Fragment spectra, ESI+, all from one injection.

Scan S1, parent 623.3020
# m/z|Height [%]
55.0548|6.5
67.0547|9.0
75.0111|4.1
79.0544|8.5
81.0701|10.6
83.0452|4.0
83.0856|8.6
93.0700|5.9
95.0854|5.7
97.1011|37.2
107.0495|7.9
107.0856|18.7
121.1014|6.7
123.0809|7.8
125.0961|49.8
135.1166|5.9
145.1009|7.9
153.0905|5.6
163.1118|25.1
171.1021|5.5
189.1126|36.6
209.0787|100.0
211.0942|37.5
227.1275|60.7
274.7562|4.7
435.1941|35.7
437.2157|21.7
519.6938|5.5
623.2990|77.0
Candidate ion formulas, none certain: C30H48NaO12+ 0.27. By mass alone: 163.1118 C11H15O+, 125.0961 C8H13O+, 97.1011 C7H13+. RT = 328 s

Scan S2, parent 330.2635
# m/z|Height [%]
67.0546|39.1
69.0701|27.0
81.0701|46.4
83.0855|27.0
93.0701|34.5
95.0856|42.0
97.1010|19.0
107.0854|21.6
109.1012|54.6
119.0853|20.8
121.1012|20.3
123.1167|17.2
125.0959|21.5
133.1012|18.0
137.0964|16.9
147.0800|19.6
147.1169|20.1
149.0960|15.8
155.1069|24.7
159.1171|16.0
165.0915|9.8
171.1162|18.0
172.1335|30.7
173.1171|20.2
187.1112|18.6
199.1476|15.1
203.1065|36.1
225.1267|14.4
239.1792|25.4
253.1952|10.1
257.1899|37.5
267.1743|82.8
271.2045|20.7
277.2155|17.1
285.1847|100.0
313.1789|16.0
Composition C18H36NO4+; not identified further. (p = 0.99). RT = 328 s

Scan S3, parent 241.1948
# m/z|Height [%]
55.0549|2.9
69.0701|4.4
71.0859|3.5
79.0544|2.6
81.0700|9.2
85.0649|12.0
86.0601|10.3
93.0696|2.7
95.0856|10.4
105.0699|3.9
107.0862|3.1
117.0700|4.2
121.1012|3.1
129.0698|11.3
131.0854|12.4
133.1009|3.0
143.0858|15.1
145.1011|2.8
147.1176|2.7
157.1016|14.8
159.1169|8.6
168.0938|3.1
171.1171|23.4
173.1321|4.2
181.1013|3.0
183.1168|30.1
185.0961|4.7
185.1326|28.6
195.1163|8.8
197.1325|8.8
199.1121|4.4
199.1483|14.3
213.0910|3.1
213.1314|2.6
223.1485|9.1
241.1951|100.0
Best ion formula, uncertain: C18H25+. (p = 0.88). RT = 328 s

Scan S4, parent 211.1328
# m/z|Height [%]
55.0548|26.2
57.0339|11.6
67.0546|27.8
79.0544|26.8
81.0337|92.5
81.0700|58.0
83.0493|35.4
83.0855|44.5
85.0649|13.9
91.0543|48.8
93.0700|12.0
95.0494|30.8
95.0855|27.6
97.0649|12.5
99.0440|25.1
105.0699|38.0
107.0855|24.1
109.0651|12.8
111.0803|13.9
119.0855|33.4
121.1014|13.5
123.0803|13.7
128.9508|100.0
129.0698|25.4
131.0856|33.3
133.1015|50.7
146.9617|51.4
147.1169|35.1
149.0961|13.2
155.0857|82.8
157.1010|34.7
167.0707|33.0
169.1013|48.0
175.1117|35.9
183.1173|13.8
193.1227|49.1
Likely formula C12H18O3 ([M+H]+, ion C12H19O3+). (p = 0.90). RT = 329 s.
Structure candidates for C12H18O3 [M+H]+, most likely first: 0.28 2-furan-octanoic acid, O=C(O)CCCCCCCc1ccco1; 0.72 other

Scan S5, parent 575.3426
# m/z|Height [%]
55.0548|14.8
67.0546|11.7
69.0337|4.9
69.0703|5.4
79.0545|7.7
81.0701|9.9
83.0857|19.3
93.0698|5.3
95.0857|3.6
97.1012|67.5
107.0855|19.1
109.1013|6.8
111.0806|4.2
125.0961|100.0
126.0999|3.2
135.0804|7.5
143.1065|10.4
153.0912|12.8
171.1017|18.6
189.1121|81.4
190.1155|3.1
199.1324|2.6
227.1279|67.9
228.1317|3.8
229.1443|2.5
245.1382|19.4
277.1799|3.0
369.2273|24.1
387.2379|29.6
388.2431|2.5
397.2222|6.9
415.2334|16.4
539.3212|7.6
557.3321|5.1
Best ion formula, uncertain: C29H51O11+. RT = 329 s

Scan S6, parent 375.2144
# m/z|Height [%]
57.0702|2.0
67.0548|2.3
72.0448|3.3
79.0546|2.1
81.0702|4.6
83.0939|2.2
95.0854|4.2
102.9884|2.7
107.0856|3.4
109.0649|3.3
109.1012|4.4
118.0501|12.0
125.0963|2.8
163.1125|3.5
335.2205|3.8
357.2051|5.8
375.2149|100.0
Mass differences fit H2O to 357.2051. By mass alone: 118.0501 C4H8NO3+, 109.1012 C8H13+, 81.0702 C6H9+. RT = 330 s

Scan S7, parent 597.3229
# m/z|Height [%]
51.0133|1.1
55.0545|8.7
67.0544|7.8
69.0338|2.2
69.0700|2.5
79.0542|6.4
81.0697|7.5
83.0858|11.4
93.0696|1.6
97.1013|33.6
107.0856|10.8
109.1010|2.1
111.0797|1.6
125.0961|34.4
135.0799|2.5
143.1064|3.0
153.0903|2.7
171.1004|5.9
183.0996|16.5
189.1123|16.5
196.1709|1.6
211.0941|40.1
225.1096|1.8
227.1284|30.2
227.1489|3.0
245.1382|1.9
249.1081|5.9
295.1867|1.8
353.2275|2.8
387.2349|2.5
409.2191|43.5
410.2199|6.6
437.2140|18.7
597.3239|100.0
Best ion formula, uncertain: C29H50NaO11+. RT = 331 s

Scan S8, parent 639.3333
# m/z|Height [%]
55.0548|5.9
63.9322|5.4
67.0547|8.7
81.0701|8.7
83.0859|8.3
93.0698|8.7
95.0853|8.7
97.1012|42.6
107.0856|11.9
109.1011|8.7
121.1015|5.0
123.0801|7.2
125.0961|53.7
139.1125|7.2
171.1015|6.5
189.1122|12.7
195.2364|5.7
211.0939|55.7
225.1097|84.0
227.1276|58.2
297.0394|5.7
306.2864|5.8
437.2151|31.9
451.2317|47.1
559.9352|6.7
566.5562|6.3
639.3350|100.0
Best ion formula, uncertain: C31H52NaO12+. RT = 332 s

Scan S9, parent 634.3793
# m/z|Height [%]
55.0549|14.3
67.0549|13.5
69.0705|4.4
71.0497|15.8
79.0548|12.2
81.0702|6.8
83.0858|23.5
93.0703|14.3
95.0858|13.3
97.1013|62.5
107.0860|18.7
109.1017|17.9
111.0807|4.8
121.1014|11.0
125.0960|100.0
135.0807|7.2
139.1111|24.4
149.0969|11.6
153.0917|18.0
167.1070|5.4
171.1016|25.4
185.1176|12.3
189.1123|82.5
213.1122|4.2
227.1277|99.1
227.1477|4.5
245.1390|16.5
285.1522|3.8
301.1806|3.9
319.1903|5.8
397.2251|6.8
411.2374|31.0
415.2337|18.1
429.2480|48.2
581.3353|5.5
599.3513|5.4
Best ion formula, uncertain: C31H56NO12+. RT = 332 s

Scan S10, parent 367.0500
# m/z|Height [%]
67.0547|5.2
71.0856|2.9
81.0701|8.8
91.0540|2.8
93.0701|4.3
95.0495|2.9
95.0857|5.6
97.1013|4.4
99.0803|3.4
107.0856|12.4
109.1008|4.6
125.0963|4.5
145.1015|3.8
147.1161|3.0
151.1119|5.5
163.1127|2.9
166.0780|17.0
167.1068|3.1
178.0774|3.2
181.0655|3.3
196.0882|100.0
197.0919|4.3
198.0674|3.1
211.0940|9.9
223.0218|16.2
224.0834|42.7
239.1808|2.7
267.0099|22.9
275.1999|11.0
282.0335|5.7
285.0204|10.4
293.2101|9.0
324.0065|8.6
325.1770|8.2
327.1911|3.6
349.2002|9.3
By mass alone: 107.0856 C8H11+, 95.0857 C7H11+, 81.0701 C6H9+. RT = 332 s

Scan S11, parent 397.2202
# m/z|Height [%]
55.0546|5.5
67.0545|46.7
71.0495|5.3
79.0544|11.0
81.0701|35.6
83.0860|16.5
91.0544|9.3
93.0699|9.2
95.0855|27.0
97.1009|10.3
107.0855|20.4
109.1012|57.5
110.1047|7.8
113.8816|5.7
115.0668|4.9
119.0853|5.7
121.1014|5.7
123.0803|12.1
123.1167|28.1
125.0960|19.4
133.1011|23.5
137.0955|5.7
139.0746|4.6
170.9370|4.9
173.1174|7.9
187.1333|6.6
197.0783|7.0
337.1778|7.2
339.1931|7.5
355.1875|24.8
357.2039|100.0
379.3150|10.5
By mass alone: 109.1012 C8H13+, 81.0701 C6H9+, 67.0545 C5H7+. RT = 333 s

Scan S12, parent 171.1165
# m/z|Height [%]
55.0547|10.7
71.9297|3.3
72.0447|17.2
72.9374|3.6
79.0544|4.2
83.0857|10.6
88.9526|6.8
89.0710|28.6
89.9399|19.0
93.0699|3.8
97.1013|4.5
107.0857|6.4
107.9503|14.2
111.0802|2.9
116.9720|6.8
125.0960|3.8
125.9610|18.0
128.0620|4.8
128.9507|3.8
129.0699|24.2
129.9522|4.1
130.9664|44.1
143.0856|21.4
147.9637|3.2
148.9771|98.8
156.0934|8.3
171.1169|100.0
Composition C13H15+; not identified further. Another ion of the same compound would help confirm this. Some main peaks are unassigned, so the spectrum may be mixed. RT = 333 s

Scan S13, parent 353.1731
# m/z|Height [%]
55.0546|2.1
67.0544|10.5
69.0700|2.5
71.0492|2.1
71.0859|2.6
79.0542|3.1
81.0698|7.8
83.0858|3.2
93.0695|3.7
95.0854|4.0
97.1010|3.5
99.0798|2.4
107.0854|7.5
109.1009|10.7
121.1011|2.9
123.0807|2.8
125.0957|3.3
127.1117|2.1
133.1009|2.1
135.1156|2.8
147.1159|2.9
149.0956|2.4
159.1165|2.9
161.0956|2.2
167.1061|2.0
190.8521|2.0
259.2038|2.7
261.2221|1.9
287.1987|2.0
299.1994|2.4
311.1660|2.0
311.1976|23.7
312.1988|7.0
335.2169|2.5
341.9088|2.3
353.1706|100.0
By mass alone: 109.1009 C8H13+, 81.0698 C6H9+, 67.0544 C5H7+. RT = 335 s

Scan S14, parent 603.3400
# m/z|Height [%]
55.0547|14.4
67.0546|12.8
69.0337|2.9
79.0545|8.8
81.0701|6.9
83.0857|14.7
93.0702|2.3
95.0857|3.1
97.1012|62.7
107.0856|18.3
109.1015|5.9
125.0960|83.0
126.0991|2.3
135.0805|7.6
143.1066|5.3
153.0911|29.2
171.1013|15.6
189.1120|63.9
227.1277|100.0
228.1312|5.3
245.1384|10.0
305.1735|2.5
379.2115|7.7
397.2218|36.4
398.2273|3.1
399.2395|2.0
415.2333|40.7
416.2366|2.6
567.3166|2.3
By mass alone: 153.0911 C9H13O2+, 125.0960 C8H13O+, 97.1012 C7H13+. RT = 335 s

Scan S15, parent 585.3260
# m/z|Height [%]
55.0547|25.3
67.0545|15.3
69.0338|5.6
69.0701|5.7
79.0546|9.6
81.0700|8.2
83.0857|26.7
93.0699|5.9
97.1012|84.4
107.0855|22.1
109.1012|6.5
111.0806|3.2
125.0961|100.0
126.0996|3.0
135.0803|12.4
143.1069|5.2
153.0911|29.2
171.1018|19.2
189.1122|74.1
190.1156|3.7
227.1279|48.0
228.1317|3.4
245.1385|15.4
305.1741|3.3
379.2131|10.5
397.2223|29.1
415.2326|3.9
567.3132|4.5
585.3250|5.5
Best ion formula, uncertain: C30H49O11+. (p = 0.88). RT = 336 s

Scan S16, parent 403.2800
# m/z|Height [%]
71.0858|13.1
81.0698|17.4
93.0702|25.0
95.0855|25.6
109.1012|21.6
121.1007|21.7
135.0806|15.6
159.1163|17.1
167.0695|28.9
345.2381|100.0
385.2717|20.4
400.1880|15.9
Candidate ion formulas, none certain: C20H39N2O6+ 0.54. Top candidate: [M+H]+ of C20H38N2O6. By mass alone: 121.1007 C9H13+, 95.0855 C7H11+, 93.0702 C7H9+. RT = 336 s

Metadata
Mass spectrometer: Q Exactive
Preparation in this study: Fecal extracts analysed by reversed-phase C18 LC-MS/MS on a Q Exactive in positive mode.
Run type: medium control
Study: ONR Primary - Rat - fecal
